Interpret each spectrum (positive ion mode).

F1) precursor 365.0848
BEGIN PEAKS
100.0399 | 113
149.0025 | 144
178.9120 | 121
185.0422 | 6337 = C6H10NaO5+
203.0318 | 1405 = C9H8NaO4+
365.0848 | 9999 = C15H18NaO9+ (precursor)
END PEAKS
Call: Ion C15H18NaO9+, likely [M+Na]+ of C15H18O9; structure open. (p = 0.70). Elutes at 1.4 min.
Candidates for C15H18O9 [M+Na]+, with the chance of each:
Caffeic acid 3-glucoside, O=C(O)C=Cc1ccc(O)c(OC2OC(CO)C(O)C(O)C2O)c1 (0.25)
Glucocaffeic acid, O=C(O)C=Cc1ccc(OC2OC(CO)C(O)C(O)C2O)c(O)c1 (0.07)
O=C(O)C(=Cc1ccc(O)cc1)OC1OC(CO)C(O)C(O)C1O (0.03)
other (0.65)

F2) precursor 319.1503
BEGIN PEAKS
85.0286 | 513 = C4H5O2+
85.0398 | 1091 = C3H5N2O+
127.0389 | 181
139.0865 | 1644 = C7H11N2O+
157.0973 | 9999 = C7H13N2O2+
END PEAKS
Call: Tentative composition C13H23N2O7+. (p = 0.64). Elutes at 0.6 min.

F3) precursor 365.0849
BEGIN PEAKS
78.9145 | 195
86.9578 | 256
166.1954 | 239
185.0423 | 7138 = C6H10NaO5+
198.9763 | 220
203.0313 | 1452 = C9H8NaO4+
303.1150 | 233
365.0848 | 9999 = C15H18NaO9+ (precursor)
END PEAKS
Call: Tentatively Caffeic acid hexoside, O=C(C=Cc1ccc(O)c(O)c1)OC1OC(CO)C(O)C(O)C1O or a related isomer (C15H18O9, [M+Na]+). (p = 0.57). Elutes at 1.2 min.
Candidates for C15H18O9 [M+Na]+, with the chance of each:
Caffeic acid hexoside, O=C(C=Cc1ccc(O)c(O)c1)OC1OC(CO)C(O)C(O)C1O (0.26)
Caffeic acid 3-glucoside, O=C(O)C=Cc1ccc(O)c(OC2OC(CO)C(O)C(O)C2O)c1 (0.06)
O=C(O)C(=Cc1ccc(O)cc1)OC1OC(CO)C(O)C(O)C1O (0.05)
Glucocaffeic acid, O=C(O)C=Cc1ccc(OC2OC(CO)C(O)C(O)C2O)c(O)c1 (0.04)
other (0.59)

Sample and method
Organism or sample type: Cucumis melo
MS platform: q-exactive
Run details: time: 45 days plant; material: leaf; treatment: seed bacterization with Bacillus subtilis 3610
Dataset: Bacterized plants 2 - control and 3610
Keywords: Bacillus, melon
Accession: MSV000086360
